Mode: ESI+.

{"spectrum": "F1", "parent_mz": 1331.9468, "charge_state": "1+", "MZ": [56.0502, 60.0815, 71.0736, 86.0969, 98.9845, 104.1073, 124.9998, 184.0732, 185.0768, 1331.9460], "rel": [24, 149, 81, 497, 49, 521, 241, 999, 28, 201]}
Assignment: By mass alone: 104.1073 C5H14NO+, 86.0969 C5H12N+. Commonly read as 104.1073 (choline), though other structures fit. Retention 679 s.

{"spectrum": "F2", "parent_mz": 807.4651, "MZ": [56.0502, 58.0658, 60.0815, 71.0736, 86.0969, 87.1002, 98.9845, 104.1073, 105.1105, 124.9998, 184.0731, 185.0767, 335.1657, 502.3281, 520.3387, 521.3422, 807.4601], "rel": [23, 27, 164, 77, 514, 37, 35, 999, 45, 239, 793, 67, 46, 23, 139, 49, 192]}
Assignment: By mass alone: 104.1073 C5H14NO+, 86.0969 C5H12N+. Commonly read as 104.1073 (choline), though other structures fit. Retention 614 s.

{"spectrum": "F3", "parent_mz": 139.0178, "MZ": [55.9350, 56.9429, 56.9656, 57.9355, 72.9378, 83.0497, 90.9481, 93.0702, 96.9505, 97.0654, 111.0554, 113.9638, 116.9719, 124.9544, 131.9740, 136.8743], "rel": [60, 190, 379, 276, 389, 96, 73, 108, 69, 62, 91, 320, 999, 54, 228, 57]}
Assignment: Reads as inorganic or metal-containing ion. Retention 519 s.

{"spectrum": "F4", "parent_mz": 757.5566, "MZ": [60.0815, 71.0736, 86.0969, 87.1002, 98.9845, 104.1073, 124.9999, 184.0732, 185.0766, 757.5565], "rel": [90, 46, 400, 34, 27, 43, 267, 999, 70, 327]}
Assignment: [M+H]+ of PC 34:3, C42H78NO8P. The selected precursor is its M+1 isotope peak. Retention 669 s.

{"spectrum": "F5", "parent_mz": 222.0759, "charge_state": "1+", "MZ": [58.0658, 79.0457, 91.0546, 92.8597, 103.0831, 119.0490, 121.0284, 139.1389, 148.0751, 153.9798, 161.0955, 163.0377, 175.9842, 176.0702, 178.1220, 181.0718, 198.9791, 222.0757], "rel": [86, 17, 34, 18, 19, 49, 854, 19, 70, 33, 18, 36, 44, 243, 28, 85, 26, 999], "ion": ["C3H8N+", "", "", "", "", "C8H7O+", "C7H5O2+", "", "C9H10NO+ loss of C2H2O3", "", "", "", "", "C10H10NO2+ loss of CH2O2", "", "", "", "C11H12NO4+ precursor"]}
Assignment: Tentative composition C11H12NO4+. This spectrum alone may not be enough to confirm it. Retention 364 s.
Chance of each structure for C11H11NO4 [M+H]+: Vulnibactin 2, CC1OC(c2ccccc2O)=NC1C(=O)O, p=0.28; CC1(C(=O)O)COC(c2ccccc2O)=N1, p=0.17; none of these, p=0.55

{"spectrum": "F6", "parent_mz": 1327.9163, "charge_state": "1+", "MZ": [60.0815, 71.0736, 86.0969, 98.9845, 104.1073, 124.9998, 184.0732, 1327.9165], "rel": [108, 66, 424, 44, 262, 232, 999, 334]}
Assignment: By mass alone: 104.1073 C5H14NO+, 86.0969 C5H12N+. Commonly read as 104.1073 (choline), though other structures fit. Retention 679 s.

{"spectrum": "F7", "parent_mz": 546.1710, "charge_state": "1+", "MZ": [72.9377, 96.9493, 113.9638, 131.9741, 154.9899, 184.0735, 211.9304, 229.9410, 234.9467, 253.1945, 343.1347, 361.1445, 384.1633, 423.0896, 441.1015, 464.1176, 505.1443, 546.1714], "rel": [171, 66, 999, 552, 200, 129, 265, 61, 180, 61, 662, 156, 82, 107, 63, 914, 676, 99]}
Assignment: Tentative formulas, best first: C21H34NNaO12P+ (77% of fragment height). Retention 454 s.

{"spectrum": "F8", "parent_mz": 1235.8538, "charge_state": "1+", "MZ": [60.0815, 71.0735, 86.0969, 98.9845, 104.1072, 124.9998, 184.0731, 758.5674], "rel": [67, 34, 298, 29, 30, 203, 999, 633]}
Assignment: By mass alone: 86.0969 C5H12N+, 60.0815 C3H10N+. Retention 609 s.

{"spectrum": "F9", "parent_mz": 955.5765, "charge_state": "1+", "MZ": [55.0551, 62.0608, 67.0549, 69.0705, 81.0703, 93.0704, 95.0859, 109.1013, 306.2784, 337.2728, 478.2918, 955.5756], "rel": [23, 68, 64, 36, 79, 27, 64, 28, 36, 224, 999, 185], "ion": ["", "C2H8NO+", "C5H7+", "", "C6H9+", "", "C7H11+", "", "", "", "", "C46H89N2O14P2+ precursor"]}
Assignment: Tentative composition C46H89N2O14P2+. Class: Glycerophospholipids. Retention 608 s.

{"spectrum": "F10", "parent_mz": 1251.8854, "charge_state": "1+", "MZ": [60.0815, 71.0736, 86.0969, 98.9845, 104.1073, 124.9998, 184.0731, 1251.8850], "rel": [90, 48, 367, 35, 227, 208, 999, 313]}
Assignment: By mass alone: 104.1073 C5H14NO+, 86.0969 C5H12N+. Commonly read as 104.1073 (choline), though other structures fit. Retention 579 s.

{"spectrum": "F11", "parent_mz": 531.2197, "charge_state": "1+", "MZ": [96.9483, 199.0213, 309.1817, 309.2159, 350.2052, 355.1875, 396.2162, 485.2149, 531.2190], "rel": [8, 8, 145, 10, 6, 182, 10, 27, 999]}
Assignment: Likely formula C26H36O10 ([M+Na]+, ion C26H36NaO10+). Retention 496 s.

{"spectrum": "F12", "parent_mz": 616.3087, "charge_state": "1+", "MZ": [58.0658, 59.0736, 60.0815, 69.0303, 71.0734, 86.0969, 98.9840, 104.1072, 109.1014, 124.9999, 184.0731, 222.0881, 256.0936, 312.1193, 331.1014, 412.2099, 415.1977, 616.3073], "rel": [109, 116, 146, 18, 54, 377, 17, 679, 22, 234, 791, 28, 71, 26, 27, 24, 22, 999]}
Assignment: By mass alone: 104.1072 C5H14NO+, 86.0969 C5H12N+, 60.0815 C3H10N+, 58.0658 C3H8N+. Commonly read as 104.1072 (choline), though other structures fit. Retention 511 s.

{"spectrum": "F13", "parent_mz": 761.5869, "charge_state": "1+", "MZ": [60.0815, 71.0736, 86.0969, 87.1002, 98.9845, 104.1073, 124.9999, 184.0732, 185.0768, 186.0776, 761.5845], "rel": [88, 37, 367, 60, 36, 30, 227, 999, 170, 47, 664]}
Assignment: Tentative composition C42H83NO8P+. Class: Glycerophospholipids. The selected precursor is its M+1 isotope peak. Retention 551 s.

{"spectrum": "F14", "parent_mz": 416.3146, "charge_state": "1+", "MZ": [76.0399, 81.0704, 85.0654, 93.0703, 95.0861, 105.0701, 107.0858, 109.1015, 119.0855, 121.1009, 133.1013, 135.1166, 145.1007, 147.1163, 159.1165, 323.2729, 341.2826, 416.3168], "rel": [241, 126, 67, 61, 69, 64, 65, 64, 58, 58, 62, 51, 63, 52, 59, 90, 65, 999], "ion": ["C2H6NO2+", "C6H9+", "C5H9O+", "C7H9+", "C7H11+", "C8H9+", "C8H11+", "C8H13+", "C9H11+", "C9H13+", "C10H13+", "C10H15+", "C11H13+", "C11H15+", "C12H15+", "", "", "C26H42NO3+ precursor"]}
Assignment: Likely Glycolithocholic acid, CC(CCC(=O)NCC(=O)O)C1CCC2C3CCC4CC(O)CCC4(C)C3CCC12C (C26H43NO4, [M+H-H2O]+). Retention 547 s.
Chance of each structure for C26H43NO4 [M+H-H2O]+: Glycolithocholic acid, CC(CCC(=O)NCC(=O)O)C1CCC2C3CCC4CC(O)CCC4(C)C3CCC12C, p=0.80; none of these, p=0.20

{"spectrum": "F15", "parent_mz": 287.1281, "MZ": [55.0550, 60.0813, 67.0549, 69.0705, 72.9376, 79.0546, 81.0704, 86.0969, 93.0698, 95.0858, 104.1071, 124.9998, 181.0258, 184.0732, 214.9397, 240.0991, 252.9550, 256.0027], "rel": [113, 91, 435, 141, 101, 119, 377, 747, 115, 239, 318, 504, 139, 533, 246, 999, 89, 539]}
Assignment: By mass alone: 104.1071 C5H14NO+, 95.0858 C7H11+, 93.0698 C7H9+, 86.0969 C5H12N+, 81.0704 C6H9+, 79.0546 C6H7+, 69.0705 C5H9+, 67.0549 C5H7+, 60.0813 C3H10N+. Commonly read as 104.1071 (choline), though other structures fit. Retention 598 s.

{"spectrum": "F16", "parent_mz": 700.3891, "charge_state": "1+", "MZ": [67.9716, 81.0703, 84.0448, 95.0857, 96.0447, 98.0604, 107.0858, 109.1011, 126.0549, 135.1166, 138.0548, 144.0653, 168.0652, 186.0755, 204.0863, 222.0969, 285.2572, 700.3884], "rel": [48, 43, 190, 73, 66, 67, 45, 58, 365, 77, 859, 243, 172, 199, 999, 483, 101, 133], "ion": ["", "C6H9+", "C4H6NO+", "C7H11+", "C5H6NO+", "C5H8NO+", "C8H11+", "C8H13+", "C6H8NO2+", "C10H15+", "C7H8NO2+", "C6H10NO3+", "C8H10NO3+", "", "C8H14NO5+", "C8H16NO6+", "", "C35H58NO13+ precursor"]}
Assignment: Likely formula C35H57NO13 ([M+H]+, ion C35H58NO13+). Class: Steroids and steroid derivatives. Retention 343 s.

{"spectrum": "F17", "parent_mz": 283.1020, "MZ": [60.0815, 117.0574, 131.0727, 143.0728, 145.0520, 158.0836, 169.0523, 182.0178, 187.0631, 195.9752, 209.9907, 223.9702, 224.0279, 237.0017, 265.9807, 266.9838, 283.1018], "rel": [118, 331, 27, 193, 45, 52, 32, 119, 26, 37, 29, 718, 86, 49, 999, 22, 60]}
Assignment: Tentative composition C14H18ClN2O2+. The selected precursor is its M+2 isotope peak. Retention 318 s.

{"spectrum": "F18", "parent_mz": 506.2642, "charge_state": "1+", "MZ": [57.0706, 60.0815, 67.0549, 71.0735, 71.0862, 86.0969, 95.0859, 98.9846, 104.1073, 124.9998, 163.0152, 181.0253, 184.0729, 420.6786, 447.2876, 454.0924, 460.7519, 506.2631], "rel": [46, 39, 24, 93, 35, 486, 15, 27, 533, 99, 91, 27, 135, 15, 16, 16, 17, 999], "ion": ["C4H9+", "C3H10N+", "C5H7+", "", "C5H11+", "C5H12N+", "", "", "C5H14NO+", "", "", "", "C5H15NO4P+", "", "", "", "", "C22H46KNO7P+ precursor"]}
Assignment: A weak lead: LPC 14:0, C22H46NO7P, [M+K]+. Retention 554 s.

{"spectrum": "F19", "parent_mz": 542.3080, "charge_state": "1+", "MZ": [55.0549, 58.0659, 59.0737, 60.0815, 67.0547, 71.0735, 86.0969, 104.1072, 124.9999, 146.9816, 184.0731, 222.0883, 238.0823, 256.0943, 312.1187, 412.2090, 415.1948, 542.3087], "rel": [26, 94, 114, 162, 27, 59, 441, 633, 164, 38, 907, 46, 23, 60, 39, 35, 71, 999], "ion": ["", "C3H8N+", "", "C3H10N+", "", "", "C5H12N+", "C5H14NO+", "C2H6O4P+", "", "C5H15NO4P+", "", "", "C8H19NO6P+", "", "", "", "C24H49NO10P+ precursor"]}
Assignment: A weak lead: PC 16:0;O2, C24H48NO10P, [M+H]+. Retention 517 s.

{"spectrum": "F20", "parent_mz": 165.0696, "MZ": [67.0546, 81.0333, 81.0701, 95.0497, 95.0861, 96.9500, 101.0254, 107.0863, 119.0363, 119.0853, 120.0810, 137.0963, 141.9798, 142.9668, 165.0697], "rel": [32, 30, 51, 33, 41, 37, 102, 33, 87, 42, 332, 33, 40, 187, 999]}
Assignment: Unassigned. Retention 371 s.

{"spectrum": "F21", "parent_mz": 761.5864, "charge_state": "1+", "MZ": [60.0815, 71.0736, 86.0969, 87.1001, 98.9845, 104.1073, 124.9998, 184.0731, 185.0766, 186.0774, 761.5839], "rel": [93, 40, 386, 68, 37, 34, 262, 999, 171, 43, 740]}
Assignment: Tentative composition C42H83NO8P+. The selected precursor is its M+1 isotope peak. Retention 601 s.

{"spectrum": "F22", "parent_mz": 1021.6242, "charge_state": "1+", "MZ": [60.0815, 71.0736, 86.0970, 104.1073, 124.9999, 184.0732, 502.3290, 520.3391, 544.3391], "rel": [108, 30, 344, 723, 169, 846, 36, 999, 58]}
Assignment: By mass alone: 104.1073 C5H14NO+, 86.0970 C5H12N+. Commonly read as 104.1073 (choline), though other structures fit. Retention 612 s.

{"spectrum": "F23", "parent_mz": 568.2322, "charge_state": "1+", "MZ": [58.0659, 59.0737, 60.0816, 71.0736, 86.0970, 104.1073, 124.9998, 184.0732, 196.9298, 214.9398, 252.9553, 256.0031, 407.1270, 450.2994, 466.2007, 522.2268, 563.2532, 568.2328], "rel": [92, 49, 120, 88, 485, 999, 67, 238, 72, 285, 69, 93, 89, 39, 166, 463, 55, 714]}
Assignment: By mass alone: 104.1073 C5H14NO+, 86.0970 C5H12N+. Commonly read as 104.1073 (choline), though other structures fit. Retention 553 s.

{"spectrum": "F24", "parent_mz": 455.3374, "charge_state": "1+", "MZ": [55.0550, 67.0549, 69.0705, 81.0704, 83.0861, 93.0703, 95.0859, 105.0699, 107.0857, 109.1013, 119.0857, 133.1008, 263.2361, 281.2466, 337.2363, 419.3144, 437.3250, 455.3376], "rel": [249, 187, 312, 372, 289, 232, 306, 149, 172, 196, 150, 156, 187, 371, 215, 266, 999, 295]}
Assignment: By mass alone: 119.0857 C9H11+, 109.1013 C8H13+, 107.0857 C8H11+, 105.0699 C8H9+, 95.0859 C7H11+, 93.0703 C7H9+, 83.0861 C6H11+, 81.0704 C6H9+, 69.0705 C5H9+, 67.0549 C5H7+. Retention 673 s.

{"spectrum": "F25", "parent_mz": 811.6633, "MZ": [60.0815, 71.0735, 86.0969, 87.1002, 98.9845, 104.1073, 105.1105, 124.9998, 184.0731, 185.0767, 522.3538], "rel": [116, 51, 444, 40, 39, 278, 21, 274, 999, 89, 25], "ion": ["C3H10N+", "", "C5H12N+", "", "", "C5H14NO+", "", "C2H6O4P+", "C5H15NO4P+", "", ""]}
Assignment: Probably SM 42:3;O2, C47H91N2O6P, as [M+H]+. Retention 679 s.

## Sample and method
Organism or sample type: Homo sapiens
Study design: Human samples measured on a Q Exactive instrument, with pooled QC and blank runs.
Method: Q Exactive
Data set: data grenoble-08-06-2020-blabla
Accession: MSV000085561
